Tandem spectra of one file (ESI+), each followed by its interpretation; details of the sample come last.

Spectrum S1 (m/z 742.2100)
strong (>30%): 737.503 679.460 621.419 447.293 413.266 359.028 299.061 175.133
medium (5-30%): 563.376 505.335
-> Reads as siloxane background ion. Retention time: 68.0 min.

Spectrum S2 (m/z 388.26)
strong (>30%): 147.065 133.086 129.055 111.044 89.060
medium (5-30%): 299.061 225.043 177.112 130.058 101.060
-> Low-mass fragments fit 129.055 C6H9O3+, 111.044 C6H7O2+, 101.060 C5H9O2+, 89.060 C4H9O2+. Often a marker: 89.060 (polyethylene glycol unit); isomers are possible. Retention time: 68.1 min.

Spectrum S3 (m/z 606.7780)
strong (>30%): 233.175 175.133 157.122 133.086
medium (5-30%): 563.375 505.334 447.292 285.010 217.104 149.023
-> No annotation. Retention time: 68.1 min.

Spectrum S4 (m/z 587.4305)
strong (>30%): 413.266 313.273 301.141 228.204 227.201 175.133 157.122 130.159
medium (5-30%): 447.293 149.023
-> Low-mass fragments fit 130.159 C8H20N+. Retention time: 68.1 min.

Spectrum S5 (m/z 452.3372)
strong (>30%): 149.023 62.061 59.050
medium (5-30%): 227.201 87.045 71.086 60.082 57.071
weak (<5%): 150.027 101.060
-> Low-mass fragments fit 87.045 C4H7O2+, 71.086 C5H11+, 62.061 C2H8NO+, 60.082 C3H10N+, 59.050 C3H7O+. Retention time: 68.1 min.

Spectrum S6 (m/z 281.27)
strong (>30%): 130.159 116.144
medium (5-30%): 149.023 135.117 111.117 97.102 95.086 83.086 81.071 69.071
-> Low-mass fragments fit 130.159 C8H20N+, 116.144 C7H18N+, 81.071 C6H9+, 69.071 C5H9+. Retention time: 68.1 min.

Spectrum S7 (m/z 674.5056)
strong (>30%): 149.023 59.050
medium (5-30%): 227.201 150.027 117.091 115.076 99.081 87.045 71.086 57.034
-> Low-mass fragments fit 117.091 C6H13O2+, 115.076 C6H11O2+, 99.081 C6H11O+, 87.045 C4H7O2+, 71.086 C5H11+, 59.050 C3H7O+. Retention time: 68.2 min.

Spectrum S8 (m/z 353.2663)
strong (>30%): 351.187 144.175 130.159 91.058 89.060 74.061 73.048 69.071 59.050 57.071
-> Low-mass fragments fit 130.159 C8H20N+, 89.060 C4H9O2+, 74.061 C3H8NO+, 69.071 C5H9+, 59.050 C3H7O+. Often a marker: 89.060 (polyethylene glycol unit); isomers are possible. Retention time: 68.2 min.

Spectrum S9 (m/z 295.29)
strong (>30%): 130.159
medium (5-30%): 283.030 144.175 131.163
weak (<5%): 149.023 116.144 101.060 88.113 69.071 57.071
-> Not annotated. Retention time: 68.2 min.

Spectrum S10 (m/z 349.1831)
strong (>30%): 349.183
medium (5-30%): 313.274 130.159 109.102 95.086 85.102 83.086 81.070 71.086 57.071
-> Low-mass fragments fit 130.159 C8H20N+, 109.102 C8H13+, 95.086 C7H11+, 85.102 C6H13+, 83.086 C6H11+, 81.070 C6H9+, 71.086 C5H11+. Retention time: 68.2 min.

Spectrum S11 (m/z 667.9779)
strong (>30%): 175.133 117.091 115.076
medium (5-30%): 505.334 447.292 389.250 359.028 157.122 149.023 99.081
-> Low-mass fragments fit 117.091 C6H13O2+, 115.076 C6H11O2+, 99.081 C6H11O+. Retention time: 68.2 min.

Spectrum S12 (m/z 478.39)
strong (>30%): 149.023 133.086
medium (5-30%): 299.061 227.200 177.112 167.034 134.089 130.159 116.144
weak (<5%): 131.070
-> Low-mass fragments fit 130.159 C8H20N+, 116.144 C7H18N+. Retention time: 68.2 min.

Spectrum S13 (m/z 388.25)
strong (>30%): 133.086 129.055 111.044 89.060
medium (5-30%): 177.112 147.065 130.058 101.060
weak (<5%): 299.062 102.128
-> Low-mass fragments fit 129.055 C6H9O3+, 111.044 C6H7O2+, 101.060 C5H9O2+, 89.060 C4H9O2+. Often a marker: 89.060 (polyethylene glycol unit); isomers are possible. Retention time: 68.3 min.

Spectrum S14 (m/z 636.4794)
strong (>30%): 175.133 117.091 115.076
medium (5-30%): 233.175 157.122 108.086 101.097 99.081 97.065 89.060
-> Low-mass fragments fit 117.091 C6H13O2+, 115.076 C6H11O2+, 101.097 C6H13O+, 99.081 C6H11O+, 97.065 C6H9O+, 89.060 C4H9O2+. Retention time: 68.3 min.

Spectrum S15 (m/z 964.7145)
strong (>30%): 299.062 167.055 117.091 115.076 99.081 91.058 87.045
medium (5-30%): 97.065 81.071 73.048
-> Low-mass fragments fit 117.091 C6H13O2+, 115.076 C6H11O2+, 99.081 C6H11O+, 97.065 C6H9O+, 87.045 C4H7O2+, 81.071 C6H9+. Retention time: 68.3 min.

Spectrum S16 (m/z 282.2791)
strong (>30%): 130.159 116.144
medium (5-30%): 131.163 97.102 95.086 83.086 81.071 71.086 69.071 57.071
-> Low-mass fragments fit 130.159 C8H20N+, 116.144 C7H18N+, 97.102 C7H13+, 95.086 C7H11+, 83.086 C6H11+, 81.071 C6H9+, 71.086 C5H11+, 69.071 C5H9+. Retention time: 68.3 min.

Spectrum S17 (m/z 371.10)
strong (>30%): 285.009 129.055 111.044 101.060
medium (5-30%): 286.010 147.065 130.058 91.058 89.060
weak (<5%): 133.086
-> Low-mass fragments fit 129.055 C6H9O3+, 111.044 C6H7O2+, 101.060 C5H9O2+, 89.060 C4H9O2+. Retention time: 68.3 min.

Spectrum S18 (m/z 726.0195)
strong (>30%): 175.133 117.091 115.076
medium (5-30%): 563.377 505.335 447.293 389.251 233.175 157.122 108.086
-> Low-mass fragments fit 117.091 C6H13O2+, 115.076 C6H11O2+. Retention time: 68.3 min.

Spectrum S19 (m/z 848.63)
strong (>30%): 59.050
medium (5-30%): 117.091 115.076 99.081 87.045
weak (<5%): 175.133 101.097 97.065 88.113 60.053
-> Low-mass fragments fit 117.091 C6H13O2+, 115.076 C6H11O2+, 99.081 C6H11O+, 87.045 C4H7O2+, 59.050 C3H7O+. Retention time: 68.3 min.

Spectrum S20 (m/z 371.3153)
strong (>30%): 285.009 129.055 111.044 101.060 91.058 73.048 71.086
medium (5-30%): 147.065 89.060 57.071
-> Low-mass fragments fit 129.055 C6H9O3+, 111.044 C6H7O2+, 101.060 C5H9O2+, 89.060 C4H9O2+, 71.086 C5H11+, 57.071 C4H9+. Often a marker: 89.060 (polyethylene glycol unit); isomers are possible. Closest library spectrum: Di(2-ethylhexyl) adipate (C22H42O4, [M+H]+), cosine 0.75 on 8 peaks; too weak to name it. Retention time: 68.4 min.

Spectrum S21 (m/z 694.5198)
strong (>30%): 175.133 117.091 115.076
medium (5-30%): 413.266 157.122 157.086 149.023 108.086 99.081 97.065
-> Low-mass fragments fit 117.091 C6H13O2+, 115.076 C6H11O2+, 99.081 C6H11O+, 97.065 C6H9O+. Retention time: 68.4 min.

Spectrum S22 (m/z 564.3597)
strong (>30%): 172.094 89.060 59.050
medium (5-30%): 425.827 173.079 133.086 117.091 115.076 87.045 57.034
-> Low-mass fragments fit 117.091 C6H13O2+, 115.076 C6H11O2+, 89.060 C4H9O2+, 87.045 C4H7O2+, 59.050 C3H7O+. Often a marker: 89.060 (polyethylene glycol unit); isomers are possible. Retention time: 68.4 min.

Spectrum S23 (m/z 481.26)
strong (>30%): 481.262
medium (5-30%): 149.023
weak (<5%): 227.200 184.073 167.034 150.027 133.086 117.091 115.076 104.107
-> Low-mass fragments fit 117.091 C6H13O2+, 115.076 C6H11O2+, 104.107 C5H14NO+. Retention time: 68.5 min.

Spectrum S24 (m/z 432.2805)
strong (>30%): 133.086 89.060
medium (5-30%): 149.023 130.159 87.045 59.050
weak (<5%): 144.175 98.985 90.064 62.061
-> Low-mass fragments fit 130.159 C8H20N+, 89.060 C4H9O2+, 87.045 C4H7O2+, 59.050 C3H7O+. Often a marker: 89.060 (polyethylene glycol unit); isomers are possible. Retention time: 68.5 min.

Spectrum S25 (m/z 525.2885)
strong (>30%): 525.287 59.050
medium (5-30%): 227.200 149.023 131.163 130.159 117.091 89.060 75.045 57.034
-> Low-mass fragments fit 130.159 C8H20N+, 117.091 C6H13O2+, 89.060 C4H9O2+, 75.045 C3H7O2+, 59.050 C3H7O+. Often a marker: 89.060 (polyethylene glycol unit); isomers are possible. Retention time: 68.6 min.

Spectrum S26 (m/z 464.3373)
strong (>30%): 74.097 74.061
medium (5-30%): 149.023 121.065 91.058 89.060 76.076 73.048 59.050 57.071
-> Low-mass fragments fit 121.065 C8H9O+, 89.060 C4H9O2+, 76.076 C3H10NO+, 74.097 C4H12N+, 74.061 C3H8NO+, 59.050 C3H7O+, 57.071 C4H9+. Often a marker: 89.060 (polyethylene glycol unit); isomers are possible. Retention time: 68.6 min.

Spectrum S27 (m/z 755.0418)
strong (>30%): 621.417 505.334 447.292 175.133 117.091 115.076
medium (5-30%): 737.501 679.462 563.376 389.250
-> Low-mass fragments fit 117.091 C6H13O2+, 115.076 C6H11O2+. Retention time: 68.6 min.

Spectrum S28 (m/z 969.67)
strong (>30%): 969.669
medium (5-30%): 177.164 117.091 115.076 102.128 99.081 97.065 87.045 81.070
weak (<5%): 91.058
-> Low-mass fragments fit 117.091 C6H13O2+, 115.076 C6H11O2+, 102.128 C6H16N+, 99.081 C6H11O+, 97.065 C6H9O+, 87.045 C4H7O2+, 81.070 C6H9+. Retention time: 68.6 min.

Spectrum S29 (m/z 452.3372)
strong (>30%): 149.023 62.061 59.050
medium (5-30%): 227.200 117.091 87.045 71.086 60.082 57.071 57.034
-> Low-mass fragments fit 117.091 C6H13O2+, 87.045 C4H7O2+, 71.086 C5H11+, 62.061 C2H8NO+, 60.082 C3H10N+, 59.050 C3H7O+, 57.034 C3H5O+. Retention time: 68.6 min.

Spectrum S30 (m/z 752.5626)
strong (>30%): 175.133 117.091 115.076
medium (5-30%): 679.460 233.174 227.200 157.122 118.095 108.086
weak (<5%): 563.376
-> Low-mass fragments fit 117.091 C6H13O2+, 115.076 C6H11O2+. Retention time: 68.6 min.

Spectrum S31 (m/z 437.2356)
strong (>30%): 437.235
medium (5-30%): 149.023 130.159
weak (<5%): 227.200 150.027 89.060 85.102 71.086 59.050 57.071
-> Low-mass fragments fit 130.159 C8H20N+, 89.060 C4H9O2+, 85.102 C6H13+, 71.086 C5H11+, 59.050 C3H7O+, 57.071 C4H9+. Often a marker: 89.060 (polyethylene glycol unit); isomers are possible. Retention time: 68.6 min.

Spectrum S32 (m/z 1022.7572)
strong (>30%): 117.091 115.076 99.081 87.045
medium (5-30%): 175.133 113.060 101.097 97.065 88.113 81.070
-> Low-mass fragments fit 117.091 C6H13O2+, 115.076 C6H11O2+, 113.060 C6H9O2+, 101.097 C6H13O+, 99.081 C6H11O+, 97.065 C6H9O+, 88.113 C5H14N+, 87.045 C4H7O2+, 81.070 C6H9+. Retention time: 68.6 min.

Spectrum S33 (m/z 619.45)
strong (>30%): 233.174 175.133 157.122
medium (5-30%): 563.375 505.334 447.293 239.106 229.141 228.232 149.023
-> Unassigned. Retention time: 68.7 min.

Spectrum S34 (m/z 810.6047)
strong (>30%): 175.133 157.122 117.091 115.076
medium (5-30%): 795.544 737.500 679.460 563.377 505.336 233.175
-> Low-mass fragments fit 117.091 C6H13O2+, 115.076 C6H11O2+. Retention time: 68.7 min.

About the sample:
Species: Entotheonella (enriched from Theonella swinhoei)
Acquired on: Q Exactive
Preparation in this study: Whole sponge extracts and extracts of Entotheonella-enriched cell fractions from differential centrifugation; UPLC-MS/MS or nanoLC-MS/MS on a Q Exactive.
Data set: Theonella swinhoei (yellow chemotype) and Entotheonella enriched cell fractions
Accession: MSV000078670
